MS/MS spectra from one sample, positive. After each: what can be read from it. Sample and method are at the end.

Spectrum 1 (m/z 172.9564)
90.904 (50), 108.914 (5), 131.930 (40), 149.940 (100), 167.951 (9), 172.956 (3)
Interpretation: Reads as inorganic or metal-containing ion. Retention 126 s.

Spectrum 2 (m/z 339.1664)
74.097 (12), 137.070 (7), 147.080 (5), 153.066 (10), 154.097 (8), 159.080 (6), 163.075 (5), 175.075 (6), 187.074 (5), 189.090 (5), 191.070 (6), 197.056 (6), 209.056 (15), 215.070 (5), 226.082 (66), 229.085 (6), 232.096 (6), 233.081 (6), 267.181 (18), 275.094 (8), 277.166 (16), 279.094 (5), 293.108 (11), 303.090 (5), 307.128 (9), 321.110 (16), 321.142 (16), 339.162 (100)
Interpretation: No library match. Formula candidates: C15H23N4O5+ 0.11. Low-mass fragments fit 74.097 C4H12N+. Retention 127 s.

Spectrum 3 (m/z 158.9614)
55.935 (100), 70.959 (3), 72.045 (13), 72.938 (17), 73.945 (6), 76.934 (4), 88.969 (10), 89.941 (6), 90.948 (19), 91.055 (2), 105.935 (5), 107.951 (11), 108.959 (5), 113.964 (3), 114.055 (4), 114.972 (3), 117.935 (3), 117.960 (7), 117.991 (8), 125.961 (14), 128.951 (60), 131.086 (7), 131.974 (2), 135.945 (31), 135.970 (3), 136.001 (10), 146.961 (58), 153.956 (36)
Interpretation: Reads as inorganic or metal-containing ion. Retention 128 s.

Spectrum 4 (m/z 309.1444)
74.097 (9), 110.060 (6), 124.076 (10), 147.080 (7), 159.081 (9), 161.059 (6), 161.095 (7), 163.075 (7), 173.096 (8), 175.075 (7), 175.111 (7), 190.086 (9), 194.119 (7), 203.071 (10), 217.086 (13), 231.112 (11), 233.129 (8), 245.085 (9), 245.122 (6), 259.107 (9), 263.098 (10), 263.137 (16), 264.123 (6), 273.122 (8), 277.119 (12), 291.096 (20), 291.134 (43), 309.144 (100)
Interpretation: C15H21N2O5+; most likely C15H20N2O5 as [M+H]+. No structure assigned. Retention 128 s.
Ranked candidates for C15H20N2O5 [M+H]+: COCC(=O)Nc1ccc(C(O)C2COCC(=O)N2C)cc1 0.14 | COCC(=O)Nc1ccc(C2OCC(=O)N(C)C2CO)cc1 0.08 | COC(=O)C1CCc2c(C(=O)O)nc(C3CCOCC3)n2C1 0.03 | something else 0.75
Assigned peaks: m/z 74.097 C4H12N+ | m/z 110.060 C6H8NO+ | m/z 124.076 C7H10NO+ | m/z 159.081 C11H11O+ | m/z 161.059 C10H9O2+ | m/z 163.075 C10H11O2+ | m/z 173.096 C12H13O+ | m/z 175.075 C11H11O2+ | m/z 175.111 C12H15O+ | m/z 190.086 C11H12NO2+ | m/z 194.119 C11H16NO2+ | m/z 203.071 C12H11O3+ | m/z 217.086 C13H13O3+ loss of C2H8N2O2 | m/z 233.129 C13H17N2O2+ loss of C2H4O3 | m/z 259.107 C14H15N2O3+ loss of CH6O2 | m/z 277.119 C14H17N2O4+ loss of CH4O | m/z 291.134 C15H19N2O4+ loss of H2O | m/z 309.144 C15H21N2O5+ precursor

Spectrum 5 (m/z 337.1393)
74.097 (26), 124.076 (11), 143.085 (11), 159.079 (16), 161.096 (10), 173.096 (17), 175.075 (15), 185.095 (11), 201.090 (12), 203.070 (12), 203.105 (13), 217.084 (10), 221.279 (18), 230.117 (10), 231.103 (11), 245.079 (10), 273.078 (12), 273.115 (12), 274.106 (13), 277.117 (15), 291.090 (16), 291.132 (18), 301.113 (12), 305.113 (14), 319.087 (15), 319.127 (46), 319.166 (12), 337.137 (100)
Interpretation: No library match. No formula scored well. Precursor loses CH4O to 305.113. Low-mass fragments fit 143.085 C11H11+, 124.076 C7H10NO+, 74.097 C4H12N+. Retention 129 s.

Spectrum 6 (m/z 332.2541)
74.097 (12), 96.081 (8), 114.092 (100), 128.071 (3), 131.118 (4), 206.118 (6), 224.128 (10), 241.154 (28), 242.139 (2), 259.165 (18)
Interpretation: Best ion formula, uncertain: C16H34N3O4+. Retention 134 s.
Assigned peaks: m/z 74.097 C4H12N+ | m/z 96.081 C6H10N+ | m/z 114.092 C6H12NO+ | m/z 131.118 C6H15N2O+ | m/z 259.165 C12H23N2O4+ loss of C4H11N

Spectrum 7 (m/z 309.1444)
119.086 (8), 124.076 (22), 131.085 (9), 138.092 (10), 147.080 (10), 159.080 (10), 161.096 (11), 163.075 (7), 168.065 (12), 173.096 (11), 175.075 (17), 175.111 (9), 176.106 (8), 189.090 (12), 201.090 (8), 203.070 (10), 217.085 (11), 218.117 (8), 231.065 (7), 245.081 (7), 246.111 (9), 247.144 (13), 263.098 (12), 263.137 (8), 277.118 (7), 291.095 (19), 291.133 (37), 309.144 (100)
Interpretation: Ion formula C15H21N2O5+; adduct and structure open. A better scan would help confirm this. Retention 135 s.

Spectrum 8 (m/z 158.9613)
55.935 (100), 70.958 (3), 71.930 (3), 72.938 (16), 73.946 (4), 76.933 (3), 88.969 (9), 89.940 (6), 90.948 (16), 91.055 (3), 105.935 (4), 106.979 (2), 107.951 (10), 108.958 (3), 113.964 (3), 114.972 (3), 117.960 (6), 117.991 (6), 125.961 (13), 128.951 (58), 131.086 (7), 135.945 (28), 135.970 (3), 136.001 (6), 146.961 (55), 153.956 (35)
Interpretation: Reads as inorganic or metal-containing ion. Retention 136 s.

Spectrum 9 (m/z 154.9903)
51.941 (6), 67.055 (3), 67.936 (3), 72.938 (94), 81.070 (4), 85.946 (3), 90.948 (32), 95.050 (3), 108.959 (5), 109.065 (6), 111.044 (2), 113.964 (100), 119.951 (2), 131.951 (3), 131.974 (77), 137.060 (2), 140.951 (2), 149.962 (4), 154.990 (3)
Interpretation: Reads as inorganic or metal-containing ion. Retention 136 s.

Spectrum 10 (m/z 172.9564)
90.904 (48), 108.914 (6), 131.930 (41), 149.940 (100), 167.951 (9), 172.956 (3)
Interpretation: Reads as inorganic or metal-containing ion. Retention 136 s.

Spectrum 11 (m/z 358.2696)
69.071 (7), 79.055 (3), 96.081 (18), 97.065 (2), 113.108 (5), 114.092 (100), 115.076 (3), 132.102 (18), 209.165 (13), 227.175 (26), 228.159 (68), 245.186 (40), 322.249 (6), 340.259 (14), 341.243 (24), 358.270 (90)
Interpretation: [M+H]+ of C18H35N3O4, probably 6-[6-(6-aminohexanoylamino)hexanoylamino]hexanoic acid, NCCCCCC(=O)NCCCCCC(=O)NCCCCCC(=O)O. Retention 139 s.
Ranked candidates for C18H35N3O4 [M+H]+: 6-[6-(6-aminohexanoylamino)hexanoylamino]hexanoic acid, NCCCCCC(=O)NCCCCCC(=O)NCCCCCC(=O)O 0.71 | something else 0.29
Assigned peaks: m/z 69.071 C5H9+ | m/z 96.081 C6H10N+ | m/z 113.108 C6H13N2+ | m/z 114.092 C6H12NO+ from *C(=O)CCCCCN | m/z 132.102 C6H14NO2+ from *NCCCCCC(=O)O | m/z 209.165 C12H21N2O+ | m/z 227.175 C12H23N2O2+ from *C(=O)CCCCCNC(=O)CCCCCN | m/z 228.159 C12H22NO3+ from *CCCCCC(=O)NCCCCCC(=O)O | m/z 245.186 C12H25N2O3+ from *NCCCCCC(=O)NCCCCCC(=O)O | m/z 322.249 C18H32N3O2+ loss of 2 H2O | m/z 358.270 C18H36N3O4+ precursor

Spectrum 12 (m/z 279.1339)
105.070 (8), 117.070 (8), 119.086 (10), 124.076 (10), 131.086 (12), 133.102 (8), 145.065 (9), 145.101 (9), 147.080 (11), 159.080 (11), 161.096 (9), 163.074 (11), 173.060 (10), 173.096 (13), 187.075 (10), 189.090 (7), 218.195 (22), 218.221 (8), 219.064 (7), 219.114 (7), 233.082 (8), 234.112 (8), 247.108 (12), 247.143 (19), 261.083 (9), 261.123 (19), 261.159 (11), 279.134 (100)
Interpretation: Best ion formula, uncertain: C14H19N2O4+. A better scan would help confirm this. Retention 140 s.
Assigned peaks: m/z 105.070 C8H9+ | m/z 117.070 C9H9+ | m/z 119.086 C9H11+ | m/z 124.076 C7H10NO+ | m/z 131.086 C10H11+ | m/z 133.102 C10H13+ | m/z 145.065 C10H9O+ | m/z 145.101 C11H13+ | m/z 147.080 C10H11O+ | m/z 159.080 C11H11O+ | m/z 161.096 C11H13O+ | m/z 173.060 C11H9O2+ | m/z 173.096 C12H13O+ | m/z 187.075 C12H11O2+ loss of C2H8N2O2 | m/z 219.114 C12H15N2O2+ loss of C2H4O2 | m/z 233.082 C13H13O4+ loss of CH6N2 | m/z 247.108 C13H15N2O3+ loss of CH4O | m/z 279.134 C14H19N2O4+ precursor

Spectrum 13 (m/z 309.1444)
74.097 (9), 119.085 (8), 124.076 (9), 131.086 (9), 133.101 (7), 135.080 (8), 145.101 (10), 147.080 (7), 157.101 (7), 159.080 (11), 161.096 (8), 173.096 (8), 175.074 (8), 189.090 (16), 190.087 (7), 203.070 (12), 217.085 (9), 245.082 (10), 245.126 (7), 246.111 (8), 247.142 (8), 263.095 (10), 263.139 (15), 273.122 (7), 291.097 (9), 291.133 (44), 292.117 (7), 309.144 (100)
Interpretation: Best ion formula, uncertain: C15H21N2O5+. Retention 141 s.
Assigned peaks: m/z 74.097 C4H12N+ | m/z 119.085 C9H11+ | m/z 124.076 C7H10NO+ | m/z 131.086 C10H11+ | m/z 133.101 C10H13+ | m/z 135.080 C9H11O+ | m/z 145.101 C11H13+ | m/z 147.080 C10H11O+ | m/z 157.101 C12H13+ | m/z 159.080 C11H11O+ | m/z 161.096 C11H13O+ | m/z 173.096 C12H13O+ | m/z 190.087 C11H12NO2+ | m/z 245.082 C14H13O4+ loss of CH8N2O | m/z 263.139 C14H19N2O3+ loss of CH2O2 | m/z 309.144 C15H21N2O5+ precursor

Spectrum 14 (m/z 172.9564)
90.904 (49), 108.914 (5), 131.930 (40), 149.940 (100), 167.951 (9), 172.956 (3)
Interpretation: Reads as inorganic or metal-containing ion. Retention 142 s.

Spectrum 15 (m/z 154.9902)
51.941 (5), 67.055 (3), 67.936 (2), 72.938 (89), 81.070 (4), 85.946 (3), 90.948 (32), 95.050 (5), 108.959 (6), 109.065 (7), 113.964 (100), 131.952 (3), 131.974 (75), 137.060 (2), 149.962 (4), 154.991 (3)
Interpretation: Reads as inorganic or metal-containing ion. Retention 143 s.

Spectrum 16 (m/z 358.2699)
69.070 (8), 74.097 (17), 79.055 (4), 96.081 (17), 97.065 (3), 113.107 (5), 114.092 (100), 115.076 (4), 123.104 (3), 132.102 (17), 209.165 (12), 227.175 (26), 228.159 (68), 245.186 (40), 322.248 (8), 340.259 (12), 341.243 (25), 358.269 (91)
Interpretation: [M+H]+ of C18H35N3O4, probably 6-[6-(6-aminohexanoylamino)hexanoylamino]hexanoic acid, NCCCCCC(=O)NCCCCCC(=O)NCCCCCC(=O)O. Retention 145 s.
Ranked candidates for C18H35N3O4 [M+H]+: 6-[6-(6-aminohexanoylamino)hexanoylamino]hexanoic acid, NCCCCCC(=O)NCCCCCC(=O)NCCCCCC(=O)O 0.71 | something else 0.29
Assigned peaks: m/z 69.070 C5H9+ | m/z 74.097 C4H12N+ from *CCCCN | m/z 96.081 C6H10N+ | m/z 113.107 C6H13N2+ | m/z 114.092 C6H12NO+ from *C(=O)CCCCCN | m/z 115.076 C6H11O2+ from *CCCCCC(=O)O | m/z 132.102 C6H14NO2+ from *NCCCCCC(=O)O | m/z 209.165 C12H21N2O+ | m/z 227.175 C12H23N2O2+ from *C(=O)CCCCCNC(=O)CCCCCN | m/z 228.159 C12H22NO3+ from *CCCCCC(=O)NCCCCCC(=O)O | m/z 245.186 C12H25N2O3+ from *NCCCCCC(=O)NCCCCCC(=O)O | m/z 358.269 C18H36N3O4+ precursor

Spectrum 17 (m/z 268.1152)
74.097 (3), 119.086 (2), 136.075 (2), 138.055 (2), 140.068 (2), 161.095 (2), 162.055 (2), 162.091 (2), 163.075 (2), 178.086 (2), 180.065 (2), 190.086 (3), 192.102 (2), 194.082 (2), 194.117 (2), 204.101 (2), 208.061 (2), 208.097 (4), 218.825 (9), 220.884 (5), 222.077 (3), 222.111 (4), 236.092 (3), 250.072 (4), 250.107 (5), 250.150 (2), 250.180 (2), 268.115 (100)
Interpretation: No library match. No formula scored well. Precursor loses CH2O2 to 222.111. Low-mass fragments fit 74.097 C4H12N+. Retention 145 s.

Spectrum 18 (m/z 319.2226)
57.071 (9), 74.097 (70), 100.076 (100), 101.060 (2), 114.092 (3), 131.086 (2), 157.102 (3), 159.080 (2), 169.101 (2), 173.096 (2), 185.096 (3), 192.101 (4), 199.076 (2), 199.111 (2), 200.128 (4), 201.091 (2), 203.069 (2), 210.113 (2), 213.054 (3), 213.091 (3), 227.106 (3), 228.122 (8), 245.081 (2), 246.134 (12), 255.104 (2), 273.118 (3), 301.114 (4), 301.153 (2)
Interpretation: C15H31N2O5+; most likely C15H27NO5 as [M+NH4]+. No structure assigned. A better scan would help confirm this. Retention 145 s.
Assigned peaks: m/z 57.071 C4H9+ | m/z 74.097 C4H12N+ | m/z 100.076 C5H10NO+ | m/z 246.134 C11H20NO5+ loss of C4H11N

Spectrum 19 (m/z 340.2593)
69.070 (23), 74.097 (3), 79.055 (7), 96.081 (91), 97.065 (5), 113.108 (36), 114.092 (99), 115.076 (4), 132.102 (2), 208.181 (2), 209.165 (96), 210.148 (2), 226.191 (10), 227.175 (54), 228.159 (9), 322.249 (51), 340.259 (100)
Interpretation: [M+H]+ of C18H33N3O3, probably O=C1CCCCCNC(=O)CCCCCNC(=O)CCCCCN1. Retention 147 s.
Ranked candidates for C18H33N3O3 [M+H]+: O=C1CCCCCNC(=O)CCCCCNC(=O)CCCCCN1 0.75 | something else 0.25
Assigned peaks: m/z 69.070 C5H9+ | m/z 79.055 C6H7+ | m/z 96.081 C6H10N+ | m/z 97.065 C6H9O+ | m/z 113.108 C6H13N2+ | m/z 114.092 C6H12NO+ | m/z 115.076 C6H11O2+ | m/z 209.165 C12H21N2O+ | m/z 226.191 C12H24N3O+ | m/z 227.175 C12H23N2O2+ | m/z 228.159 C12H22NO3+ | m/z 340.259 C18H34N3O3+ precursor

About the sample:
Source given for the study: environmental samples
MS platform: Q Exactive
Time: start (T0)
Depth: 5m
Setting: shipboard incubation experiment
Method: LC-MS/MS positive mode, Q Exactive
Material: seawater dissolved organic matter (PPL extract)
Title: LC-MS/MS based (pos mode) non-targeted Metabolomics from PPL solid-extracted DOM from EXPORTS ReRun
